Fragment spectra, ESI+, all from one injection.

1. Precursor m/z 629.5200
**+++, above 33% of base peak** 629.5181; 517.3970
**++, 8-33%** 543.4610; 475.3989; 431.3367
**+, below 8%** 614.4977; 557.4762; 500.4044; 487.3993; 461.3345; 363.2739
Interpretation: Reads as inorganic or metal-containing ion. A better scan would help confirm this. RT = 35.6 min

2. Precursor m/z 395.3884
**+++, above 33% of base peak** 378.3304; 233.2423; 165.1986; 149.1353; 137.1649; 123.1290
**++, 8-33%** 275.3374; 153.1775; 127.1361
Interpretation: Composition C26H51O2+; not identified further. A better scan would help confirm this. Much of the strong signal is not assigned to this ion. RT = 35.6 min

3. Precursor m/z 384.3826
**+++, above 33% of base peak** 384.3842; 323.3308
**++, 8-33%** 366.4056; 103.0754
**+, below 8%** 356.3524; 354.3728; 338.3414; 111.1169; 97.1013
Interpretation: Ion formula probably C24H50NO2+. RT = 35.7 min.
Fragment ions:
  97.1013: C7H13+
  103.0754: C5H11O2+
  111.1169: C8H15+
  323.3308: C22H43O+ loss of C2H7NO
  338.3414: C22H44NO+ loss of C2H6O
  354.3728: C23H48NO+ loss of CH2O
  356.3524: C22H46NO2+ loss of C2H4
  384.3842: precursor

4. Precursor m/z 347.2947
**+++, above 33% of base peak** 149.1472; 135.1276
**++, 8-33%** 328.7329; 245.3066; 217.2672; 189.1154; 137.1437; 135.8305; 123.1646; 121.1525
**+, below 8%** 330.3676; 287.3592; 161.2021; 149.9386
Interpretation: Composition C23H39O2+; not identified further. A better scan would help confirm this. Much of the strong signal is not assigned to this ion. RT = 35.8 min

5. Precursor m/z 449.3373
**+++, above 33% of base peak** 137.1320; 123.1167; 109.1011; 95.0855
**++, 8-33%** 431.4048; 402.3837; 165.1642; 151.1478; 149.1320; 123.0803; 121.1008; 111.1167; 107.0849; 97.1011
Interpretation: Small ions: 165.1642 C12H21+, 151.1478 C11H19+, 149.1320 C11H17+, 137.1320 C10H17+, 123.1167 C9H15+, 121.1008 C9H13+, 111.1167 C8H15+, 109.1011 C8H13+, 107.0849 C8H11+, 97.1011 C7H13+, 95.0855 C7H11+. Formula: undetermined. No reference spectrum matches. RT = 35.9 min

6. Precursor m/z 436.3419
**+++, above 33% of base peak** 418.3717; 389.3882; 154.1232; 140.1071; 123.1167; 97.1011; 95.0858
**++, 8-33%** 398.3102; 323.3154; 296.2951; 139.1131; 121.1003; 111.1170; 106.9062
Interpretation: Ion formula probably C26H46NO4+. RT = 35.9 min.
Fragment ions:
  95.0858: C7H11+
  97.1011: C7H13+
  111.1170: C8H15+
  121.1003: C9H13+
  123.1167: C9H15+
  140.1071: C8H14NO+
  154.1232: C9H16NO+
  296.2951: C19H38NO+
Candidates, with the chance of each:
  13% CCCCC=CCCCCCCCCCCCCCC1=C(O)C(=O)C(C)=C(O)C1=O as [M+NH4]+
  3% (2,5-dioxopyrrolidin-1-yl) (Z)-docos-13-enoate, CCCCCCCCC=CCCCCCCCCCCCC(=O)ON1C(=O)CCC1=O as [M+H]+
  3% CC(CCCCCCCCCc1ccccc1)CC1(C)CC(C)C(CC(=O)O)OO1 as [M+NH4]+
  81% not listed

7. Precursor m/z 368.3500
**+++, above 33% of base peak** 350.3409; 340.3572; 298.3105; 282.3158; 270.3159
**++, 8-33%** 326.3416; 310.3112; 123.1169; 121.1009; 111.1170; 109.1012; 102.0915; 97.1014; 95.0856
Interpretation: Ion formula probably C23H46NO2+. A better scan would help confirm this. RT = 36.0 min.
Fragment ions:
  95.0856: C7H11+
  97.1014: C7H13+
  102.0915: C5H12NO+
  109.1012: C8H13+
  111.1170: C8H15+
  121.1009: C9H13+
  123.1169: C9H15+
  270.3159: C18H40N+ loss of C5H6O2
  282.3158: C19H40N+ loss of C4H6O2
  298.3105: C19H40NO+ loss of C4H6O
  310.3112: C20H40NO+ loss of C3H6O
  326.3416: C21H44NO+ loss of C2H2O
  340.3572: C22H46NO+ loss of CO
  350.3409: C23H44NO+ loss of H2O

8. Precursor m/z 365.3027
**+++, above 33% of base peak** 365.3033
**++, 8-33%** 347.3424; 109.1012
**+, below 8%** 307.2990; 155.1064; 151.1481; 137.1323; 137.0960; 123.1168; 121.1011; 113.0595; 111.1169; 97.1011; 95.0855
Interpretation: Small ions: 151.1481 C11H19+, 137.1323 C10H17+, 123.1168 C9H15+, 121.1011 C9H13+, 111.1169 C8H15+, 109.1012 C8H13+, 97.1011 C7H13+, 95.0855 C7H11+. Formula: undetermined. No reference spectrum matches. RT = 36.0 min

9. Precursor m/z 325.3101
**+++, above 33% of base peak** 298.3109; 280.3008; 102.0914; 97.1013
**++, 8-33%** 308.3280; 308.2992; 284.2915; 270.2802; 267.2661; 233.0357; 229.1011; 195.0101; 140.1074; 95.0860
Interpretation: Composition C21H41O2+; not identified further. Another ion of the same compound would help confirm this. RT = 36.1 min

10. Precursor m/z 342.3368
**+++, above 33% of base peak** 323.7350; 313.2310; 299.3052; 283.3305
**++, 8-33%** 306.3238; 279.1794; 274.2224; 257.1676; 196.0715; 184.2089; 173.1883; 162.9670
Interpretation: Ion formula probably C21H44NO2+. Much of the strong signal is not assigned to this ion. RT = 36.1 min

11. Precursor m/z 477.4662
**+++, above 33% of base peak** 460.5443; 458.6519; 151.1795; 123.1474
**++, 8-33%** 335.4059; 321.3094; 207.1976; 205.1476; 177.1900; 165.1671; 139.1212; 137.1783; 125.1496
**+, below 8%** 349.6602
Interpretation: Ion formula probably C32H61O2+. A better scan would help confirm this. Much of the strong signal is not assigned to this ion. RT = 36.1 min

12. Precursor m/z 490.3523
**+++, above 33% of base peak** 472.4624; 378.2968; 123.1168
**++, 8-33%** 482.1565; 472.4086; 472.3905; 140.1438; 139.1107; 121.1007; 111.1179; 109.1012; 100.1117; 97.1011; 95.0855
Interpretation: Ion formula probably C29H48NO5+. A better scan would help confirm this. RT = 36.2 min

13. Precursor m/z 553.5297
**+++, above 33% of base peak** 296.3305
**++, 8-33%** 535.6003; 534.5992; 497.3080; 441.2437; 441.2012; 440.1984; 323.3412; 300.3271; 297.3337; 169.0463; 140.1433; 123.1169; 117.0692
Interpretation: Small ions: 140.1433 C9H18N+, 123.1169 C9H15+, 117.0692 C9H9+. Tentative formulas, best first: C34H69N2O3+ (score 0.30, explains 39%). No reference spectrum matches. RT = 36.2 min

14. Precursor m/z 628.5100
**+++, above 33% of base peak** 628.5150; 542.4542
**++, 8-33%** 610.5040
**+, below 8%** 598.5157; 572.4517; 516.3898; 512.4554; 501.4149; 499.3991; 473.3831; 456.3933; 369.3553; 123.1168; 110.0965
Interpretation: Small ions: 123.1168 C9H15+. Tentative formulas, best first: C36H70NO7+ (score 0.10, explains 91%). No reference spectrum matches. RT = 36.3 min

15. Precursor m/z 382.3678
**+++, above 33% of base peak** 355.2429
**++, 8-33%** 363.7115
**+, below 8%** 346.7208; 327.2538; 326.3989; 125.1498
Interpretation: Ion formula probably C24H48NO2+. Much of the strong signal is not assigned to this ion. RT = 36.4 min

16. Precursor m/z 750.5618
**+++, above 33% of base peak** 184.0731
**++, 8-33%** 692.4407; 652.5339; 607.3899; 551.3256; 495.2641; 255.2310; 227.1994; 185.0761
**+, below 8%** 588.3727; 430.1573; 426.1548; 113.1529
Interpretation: Composition C40H81NO9P+; not identified further. A better scan would help confirm this. RT = 36.4 min.
Fragment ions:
  184.0731: C5H15NO4P+
  227.1994: C14H27O2+
  255.2310: C16H31O2+

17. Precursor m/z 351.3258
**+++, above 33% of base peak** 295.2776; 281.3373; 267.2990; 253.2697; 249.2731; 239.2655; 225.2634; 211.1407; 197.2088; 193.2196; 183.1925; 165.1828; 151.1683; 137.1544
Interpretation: Composition C23H43O2+; not identified further. A better scan would help confirm this. Much of the strong signal is not assigned to this ion. RT = 36.6 min

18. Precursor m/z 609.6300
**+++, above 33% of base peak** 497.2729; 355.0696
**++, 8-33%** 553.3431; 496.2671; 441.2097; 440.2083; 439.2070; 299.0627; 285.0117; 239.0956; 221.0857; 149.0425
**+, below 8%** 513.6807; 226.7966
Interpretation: Reads as siloxane background ion. A better scan would help confirm this. RT = 36.6 min

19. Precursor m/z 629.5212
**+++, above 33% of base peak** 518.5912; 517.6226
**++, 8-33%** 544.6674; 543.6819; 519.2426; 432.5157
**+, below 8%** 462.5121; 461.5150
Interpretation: Reads as inorganic or metal-containing ion. RT = 36.6 min

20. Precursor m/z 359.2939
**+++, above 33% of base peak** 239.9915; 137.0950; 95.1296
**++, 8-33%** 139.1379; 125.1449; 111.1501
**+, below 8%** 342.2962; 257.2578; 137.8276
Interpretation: Composition C24H39O2+; not identified further. A better scan would help confirm this. Much of the strong signal is not assigned to this ion. RT = 36.6 min

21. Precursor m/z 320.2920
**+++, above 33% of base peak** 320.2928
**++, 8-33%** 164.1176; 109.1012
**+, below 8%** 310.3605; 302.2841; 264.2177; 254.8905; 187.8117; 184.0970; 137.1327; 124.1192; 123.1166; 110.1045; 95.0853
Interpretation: Ion formula probably C21H38NO+. RT = 36.7 min

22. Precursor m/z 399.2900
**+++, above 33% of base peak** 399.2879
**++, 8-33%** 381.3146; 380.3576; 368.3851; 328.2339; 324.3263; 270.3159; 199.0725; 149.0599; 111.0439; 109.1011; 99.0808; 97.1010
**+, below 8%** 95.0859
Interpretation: Small ions: 109.1011 C8H13+, 99.0808 C6H11O+, 97.1010 C7H13+, 95.0859 C7H11+. Formula: undetermined. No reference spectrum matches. RT = 36.7 min

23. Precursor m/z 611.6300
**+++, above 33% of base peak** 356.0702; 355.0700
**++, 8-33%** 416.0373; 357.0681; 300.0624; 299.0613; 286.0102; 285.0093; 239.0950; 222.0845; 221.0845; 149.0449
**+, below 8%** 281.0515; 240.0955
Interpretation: Reads as siloxane background ion. RT = 36.8 min

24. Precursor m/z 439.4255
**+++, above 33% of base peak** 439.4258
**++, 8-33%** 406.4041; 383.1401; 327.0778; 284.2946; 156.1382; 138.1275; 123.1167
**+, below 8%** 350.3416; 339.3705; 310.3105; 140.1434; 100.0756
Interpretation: [M+H]+ of C27H54N2O2; a weak lead is CCCCCCCCCCCCCCCCCC(=O)NC1CC(C)(C)N(O)C(C)(C)C1 or something close to it. RT = 36.8 min.
Fragment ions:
  100.0756: C5H10NO+
  123.1167: C9H15+
  138.1275: C9H16N+
  156.1382: C9H18NO+
  284.2946: C18H38NO+
  310.3105: C20H40NO+
  350.3416: C23H44NO+ loss of C4H11NO
  439.4258: precursor
Candidates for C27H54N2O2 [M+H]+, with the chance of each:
  63% CCCCCCCCCCCCCCCCCC(=O)NC1CC(C)(C)N(O)C(C)(C)C1
  37% not listed

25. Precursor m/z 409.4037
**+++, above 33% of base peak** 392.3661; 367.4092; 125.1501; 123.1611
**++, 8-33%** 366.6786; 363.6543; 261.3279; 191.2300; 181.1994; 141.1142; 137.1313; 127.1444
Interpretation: Composition C27H53O2+; not identified further. A better scan would help confirm this. Much of the strong signal is not assigned to this ion. RT = 36.9 min

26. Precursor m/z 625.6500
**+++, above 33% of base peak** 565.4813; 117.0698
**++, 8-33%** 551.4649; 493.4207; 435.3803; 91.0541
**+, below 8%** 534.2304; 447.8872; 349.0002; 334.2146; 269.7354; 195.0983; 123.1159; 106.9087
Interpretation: Small ions: 117.0698 C9H9+, 91.0541 C7H7+. Formula: undetermined. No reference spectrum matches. RT = 36.9 min

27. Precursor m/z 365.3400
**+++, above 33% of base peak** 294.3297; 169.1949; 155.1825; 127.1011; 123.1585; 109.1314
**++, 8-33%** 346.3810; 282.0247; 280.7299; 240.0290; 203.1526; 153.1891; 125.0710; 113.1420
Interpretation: Composition C24H45O2+; not identified further. A better scan would help confirm this. Much of the strong signal is not assigned to this ion. RT = 37.1 min

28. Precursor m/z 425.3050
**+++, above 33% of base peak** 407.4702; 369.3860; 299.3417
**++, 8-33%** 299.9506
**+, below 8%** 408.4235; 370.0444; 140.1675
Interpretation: Composition C28H41O3+; not identified further. A better scan would help confirm this. Much of the strong signal is not assigned to this ion. RT = 37.1 min

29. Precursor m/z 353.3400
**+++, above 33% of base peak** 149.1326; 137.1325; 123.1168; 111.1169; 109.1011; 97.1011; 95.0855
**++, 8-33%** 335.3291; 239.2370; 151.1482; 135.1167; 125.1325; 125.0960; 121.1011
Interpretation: Ion C23H45O2+, likely [M+H]+ of C23H44O2; structure open. RT = 37.3 min.
Fragment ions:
  95.0855: C7H11+
  97.1011: C7H13+
  109.1011: C8H13+
  111.1169: C8H15+
  121.1011: C9H13+
  123.1168: C9H15+
  125.0960: C8H13O+
  125.1325: C9H17+
  135.1167: C10H15+
  137.1325: C10H17+
  149.1326: C11H17+
  151.1482: C11H19+
  239.2370: C16H31O+
  335.3291: C23H43O+ loss of H2O

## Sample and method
Source: Homo sapiens
Mass spectrometer: LTQ Orbitrap Velos
Preparation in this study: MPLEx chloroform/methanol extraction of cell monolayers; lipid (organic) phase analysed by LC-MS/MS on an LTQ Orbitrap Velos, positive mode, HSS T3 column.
Treatment: mock infection
Material: primary human airway epithelial cells
Method: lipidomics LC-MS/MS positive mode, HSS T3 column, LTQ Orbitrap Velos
Time: 48 h
Project: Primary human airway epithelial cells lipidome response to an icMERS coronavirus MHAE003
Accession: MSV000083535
